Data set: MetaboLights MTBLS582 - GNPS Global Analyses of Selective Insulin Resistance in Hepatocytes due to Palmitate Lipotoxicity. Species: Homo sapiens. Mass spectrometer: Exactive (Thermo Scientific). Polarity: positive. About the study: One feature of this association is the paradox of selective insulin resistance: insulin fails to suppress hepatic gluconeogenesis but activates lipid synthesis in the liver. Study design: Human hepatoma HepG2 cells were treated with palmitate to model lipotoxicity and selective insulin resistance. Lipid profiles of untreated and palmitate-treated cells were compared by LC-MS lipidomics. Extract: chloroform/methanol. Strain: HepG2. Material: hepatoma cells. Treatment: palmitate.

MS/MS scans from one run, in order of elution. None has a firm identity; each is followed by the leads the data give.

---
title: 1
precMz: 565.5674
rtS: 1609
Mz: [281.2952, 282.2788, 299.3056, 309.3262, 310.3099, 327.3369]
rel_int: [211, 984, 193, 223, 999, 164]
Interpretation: Composition C36H73N2O2+; not identified further.

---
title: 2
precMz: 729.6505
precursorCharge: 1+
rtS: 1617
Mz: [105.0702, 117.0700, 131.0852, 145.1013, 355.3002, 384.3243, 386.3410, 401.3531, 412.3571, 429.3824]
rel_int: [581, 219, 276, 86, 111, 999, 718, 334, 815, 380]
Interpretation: Formula candidates: C46H85N2O4+ (score 0.57, explains 76%). Top candidate: [M+H]+ of C46H84N2O4. If C46H85N2O4+: peaks explained: 401.3531 C26H45N2O+, 355.3002 C25H39O+, 145.1013 C11H13+, 131.0852 C10H11+, 117.0700 C9H9+, 105.0702 C8H9+. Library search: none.

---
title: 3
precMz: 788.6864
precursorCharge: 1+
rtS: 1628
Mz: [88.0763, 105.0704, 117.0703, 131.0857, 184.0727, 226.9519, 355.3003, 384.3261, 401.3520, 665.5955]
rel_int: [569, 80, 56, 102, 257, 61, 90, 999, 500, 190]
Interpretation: By mass alone: 131.0857 C10H11+, 117.0703 C9H9+, 105.0704 C8H9+, 88.0763 C4H10NO+. No confident formula. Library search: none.

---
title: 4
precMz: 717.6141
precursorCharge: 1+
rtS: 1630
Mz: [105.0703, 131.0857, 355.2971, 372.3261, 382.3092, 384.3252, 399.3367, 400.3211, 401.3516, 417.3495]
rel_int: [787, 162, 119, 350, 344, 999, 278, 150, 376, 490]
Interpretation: Formula candidates: C44H81N2O5+ (score 0.62, explains 80%). If C44H81N2O5+: fragments: 417.3495 C26H45N2O2+, 355.2971 C20H39N2O3+, 131.0857 C10H11+, 105.0703 C8H9+. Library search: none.

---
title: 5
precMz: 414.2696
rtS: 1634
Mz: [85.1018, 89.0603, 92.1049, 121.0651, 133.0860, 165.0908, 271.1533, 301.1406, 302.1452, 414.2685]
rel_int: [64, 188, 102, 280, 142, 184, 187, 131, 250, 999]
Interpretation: Formula candidates: C18H40NO9+ (score 0.52, explains 46%). If C18H40NO9+: assigned ions: 302.1452 C10H24NO9+, 165.0908 C10H13O2+, 133.0860 C6H13O3+, 121.0651 C8H9O+, 89.0603 C4H9O2+, 85.1018 C6H13+. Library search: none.

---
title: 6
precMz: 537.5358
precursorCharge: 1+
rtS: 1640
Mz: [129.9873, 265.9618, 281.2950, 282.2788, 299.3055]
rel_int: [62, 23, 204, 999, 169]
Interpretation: Composition C34H69N2O2+; not identified further.

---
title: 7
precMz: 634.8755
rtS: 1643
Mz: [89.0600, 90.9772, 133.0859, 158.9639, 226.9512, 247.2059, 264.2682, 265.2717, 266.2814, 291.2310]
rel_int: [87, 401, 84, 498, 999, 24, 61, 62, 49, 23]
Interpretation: Reads as inorganic or metal-containing ion. (p = 0.80)

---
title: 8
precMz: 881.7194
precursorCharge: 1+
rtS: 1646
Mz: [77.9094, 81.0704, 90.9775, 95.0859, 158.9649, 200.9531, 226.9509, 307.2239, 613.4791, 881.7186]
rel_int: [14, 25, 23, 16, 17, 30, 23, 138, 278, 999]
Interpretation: By mass alone: 95.0859 C7H11+, 81.0704 C6H9+. No confident formula. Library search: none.

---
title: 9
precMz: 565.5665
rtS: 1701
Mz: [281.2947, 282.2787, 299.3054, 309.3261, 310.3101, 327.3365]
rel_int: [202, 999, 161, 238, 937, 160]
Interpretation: Composition C36H73N2O2+; not identified further.

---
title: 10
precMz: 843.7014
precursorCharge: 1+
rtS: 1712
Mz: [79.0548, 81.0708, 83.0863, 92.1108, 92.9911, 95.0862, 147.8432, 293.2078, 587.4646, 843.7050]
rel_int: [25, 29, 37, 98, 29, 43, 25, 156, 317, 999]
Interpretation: By mass alone: 95.0862 C7H11+, 83.0863 C6H11+, 79.0548 C6H7+. No confident formula. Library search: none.

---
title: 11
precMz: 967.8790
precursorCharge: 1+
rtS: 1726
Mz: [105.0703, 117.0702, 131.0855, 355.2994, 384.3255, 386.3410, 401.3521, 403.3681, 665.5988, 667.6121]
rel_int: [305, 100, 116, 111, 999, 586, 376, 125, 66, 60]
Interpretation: By mass alone: 117.0702 C9H9+, 105.0703 C8H9+. No confident formula. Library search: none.

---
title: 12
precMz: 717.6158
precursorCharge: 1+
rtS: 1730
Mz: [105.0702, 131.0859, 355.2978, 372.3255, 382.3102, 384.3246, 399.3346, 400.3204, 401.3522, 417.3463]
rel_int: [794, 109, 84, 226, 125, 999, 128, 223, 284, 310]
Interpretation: By mass alone: 131.0859 C10H11+, 105.0702 C8H9+. No confident formula. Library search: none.

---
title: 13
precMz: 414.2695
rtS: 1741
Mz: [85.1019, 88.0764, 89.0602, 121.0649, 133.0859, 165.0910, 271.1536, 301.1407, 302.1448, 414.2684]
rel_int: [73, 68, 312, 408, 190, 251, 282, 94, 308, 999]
annotation: ["C6H13+", null, "C4H9O2+", "C8H9O+", "C6H13O3+", "C10H13O2+", null, null, "C10H24NO9+ loss of C8H16", "C18H40NO9+ (precursor)"]
Interpretation: Best ion formula, uncertain: C18H40NO9+. The call may need more than this one scan. (p = 0.61)

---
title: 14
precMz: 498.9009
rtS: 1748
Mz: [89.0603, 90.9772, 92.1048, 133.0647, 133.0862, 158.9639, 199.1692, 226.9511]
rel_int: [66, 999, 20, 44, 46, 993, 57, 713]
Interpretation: Likely salt cluster ion: C7H3O10F6Na6+. (p = 0.96)

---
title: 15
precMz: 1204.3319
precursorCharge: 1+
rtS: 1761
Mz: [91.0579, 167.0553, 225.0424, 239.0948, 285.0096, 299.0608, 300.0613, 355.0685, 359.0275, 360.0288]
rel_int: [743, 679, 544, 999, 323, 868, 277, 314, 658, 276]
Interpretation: Reads as siloxane background ion. (p = 0.95)

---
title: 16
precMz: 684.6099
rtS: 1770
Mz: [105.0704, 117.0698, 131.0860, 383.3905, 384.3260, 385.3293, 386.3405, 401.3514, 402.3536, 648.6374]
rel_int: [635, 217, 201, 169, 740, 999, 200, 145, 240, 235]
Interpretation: Neutral losses: HCl to 648.6374. By mass alone: 131.0860 C10H11+, 117.0698 C9H9+, 105.0704 C8H9+. No confident formula. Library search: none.

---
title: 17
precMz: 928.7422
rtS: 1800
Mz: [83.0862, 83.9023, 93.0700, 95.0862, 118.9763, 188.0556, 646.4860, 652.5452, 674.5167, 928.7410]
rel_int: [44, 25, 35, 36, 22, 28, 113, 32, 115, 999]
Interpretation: By mass alone: 95.0862 C7H11+, 93.0700 C7H9+, 83.0862 C6H11+. No confident formula. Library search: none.

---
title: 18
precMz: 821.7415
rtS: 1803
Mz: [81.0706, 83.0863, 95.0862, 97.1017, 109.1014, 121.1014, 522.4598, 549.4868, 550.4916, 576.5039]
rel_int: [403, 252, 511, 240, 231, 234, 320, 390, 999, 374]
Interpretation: Composition C51H98NO6+; not identified further. Class: Glycerolipids. The selected precursor is its M+1 isotope peak. (p = 0.96)

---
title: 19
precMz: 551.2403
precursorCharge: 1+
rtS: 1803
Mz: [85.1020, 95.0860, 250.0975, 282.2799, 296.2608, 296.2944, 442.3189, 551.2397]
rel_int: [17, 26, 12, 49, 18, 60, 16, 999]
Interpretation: By mass alone: 95.0860 C7H11+, 85.1020 C6H13+. No confident formula. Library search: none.

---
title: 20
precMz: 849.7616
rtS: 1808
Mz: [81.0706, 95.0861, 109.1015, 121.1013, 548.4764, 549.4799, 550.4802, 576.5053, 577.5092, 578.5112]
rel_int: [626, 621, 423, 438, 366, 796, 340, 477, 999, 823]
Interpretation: By mass alone: 121.1013 C9H13+, 109.1015 C8H13+, 95.0861 C7H11+, 81.0706 C6H9+. No confident formula. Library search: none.

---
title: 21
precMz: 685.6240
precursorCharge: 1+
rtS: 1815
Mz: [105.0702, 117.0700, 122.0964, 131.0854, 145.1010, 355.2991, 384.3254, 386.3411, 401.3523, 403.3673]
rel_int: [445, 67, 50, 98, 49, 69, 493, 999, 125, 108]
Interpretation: Best ion formula, uncertain: C44H81N2O3+.

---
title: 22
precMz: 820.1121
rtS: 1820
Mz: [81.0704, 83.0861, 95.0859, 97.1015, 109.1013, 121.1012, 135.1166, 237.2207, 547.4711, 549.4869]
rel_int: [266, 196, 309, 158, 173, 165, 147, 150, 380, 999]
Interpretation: By mass alone: 121.1012 C9H13+, 109.1013 C8H13+, 97.1015 C7H13+, 95.0859 C7H11+, 83.0861 C6H11+, 81.0704 C6H9+. No confident formula. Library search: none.

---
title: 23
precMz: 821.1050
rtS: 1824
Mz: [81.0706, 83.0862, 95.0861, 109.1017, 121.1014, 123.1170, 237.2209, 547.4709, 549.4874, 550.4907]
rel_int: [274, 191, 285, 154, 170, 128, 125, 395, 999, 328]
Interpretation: By mass alone: 123.1170 C9H15+, 121.1014 C9H13+, 109.1017 C8H13+, 95.0861 C7H11+, 83.0862 C6H11+, 81.0706 C6H9+. No confident formula. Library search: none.

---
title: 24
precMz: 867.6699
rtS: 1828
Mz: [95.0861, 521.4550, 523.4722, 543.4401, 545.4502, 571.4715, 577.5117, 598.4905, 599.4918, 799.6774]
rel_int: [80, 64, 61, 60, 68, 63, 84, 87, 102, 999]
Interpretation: By mass alone: 95.0861 C7H11+. No confident formula. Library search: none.

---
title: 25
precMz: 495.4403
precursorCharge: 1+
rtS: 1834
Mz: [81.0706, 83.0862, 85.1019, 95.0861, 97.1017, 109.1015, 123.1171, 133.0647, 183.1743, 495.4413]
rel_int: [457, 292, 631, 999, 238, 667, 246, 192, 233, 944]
annotation: ["C6H9+", "C6H11+", "C6H13+", "C7H11+", "C7H13+", "C8H13+", "C9H15+", "C9H9O+", "C12H23O+", "C31H59O4+ (precursor)"]
Interpretation: Best ion formula, uncertain: C31H59O4+. (p = 0.80)

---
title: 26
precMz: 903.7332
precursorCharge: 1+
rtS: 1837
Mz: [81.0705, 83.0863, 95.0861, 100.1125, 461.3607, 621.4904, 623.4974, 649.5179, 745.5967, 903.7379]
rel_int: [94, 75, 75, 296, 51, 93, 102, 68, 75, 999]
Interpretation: By mass alone: 100.1125 C6H14N+, 95.0861 C7H11+, 83.0863 C6H11+, 81.0705 C6H9+. No confident formula. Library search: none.

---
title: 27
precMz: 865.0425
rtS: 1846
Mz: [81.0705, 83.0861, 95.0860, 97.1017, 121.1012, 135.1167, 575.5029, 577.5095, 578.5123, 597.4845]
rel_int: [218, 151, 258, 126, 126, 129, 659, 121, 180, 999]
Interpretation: By mass alone: 121.1012 C9H13+, 97.1017 C7H13+, 95.0860 C7H11+, 83.0861 C6H11+, 81.0705 C6H9+. No confident formula. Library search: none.

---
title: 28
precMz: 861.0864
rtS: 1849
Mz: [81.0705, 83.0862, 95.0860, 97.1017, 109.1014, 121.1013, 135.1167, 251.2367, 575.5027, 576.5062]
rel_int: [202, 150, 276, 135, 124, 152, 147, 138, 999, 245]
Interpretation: By mass alone: 121.1013 C9H13+, 109.1014 C8H13+, 97.1017 C7H13+, 95.0860 C7H11+, 83.0862 C6H11+, 81.0705 C6H9+. No confident formula. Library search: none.

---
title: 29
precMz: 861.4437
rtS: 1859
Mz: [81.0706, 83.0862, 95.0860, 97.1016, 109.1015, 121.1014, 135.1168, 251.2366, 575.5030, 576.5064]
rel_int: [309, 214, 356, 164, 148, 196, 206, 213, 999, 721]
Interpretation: By mass alone: 121.1014 C9H13+, 109.1015 C8H13+, 97.1016 C7H13+, 95.0860 C7H11+, 83.0862 C6H11+, 81.0706 C6H9+. No confident formula. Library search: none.

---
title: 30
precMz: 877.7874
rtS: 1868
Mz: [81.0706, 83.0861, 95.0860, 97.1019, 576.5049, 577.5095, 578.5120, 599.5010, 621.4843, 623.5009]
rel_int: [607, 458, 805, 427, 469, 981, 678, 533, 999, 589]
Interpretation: By mass alone: 97.1019 C7H13+, 95.0860 C7H11+, 83.0861 C6H11+, 81.0706 C6H9+. No confident formula. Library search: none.
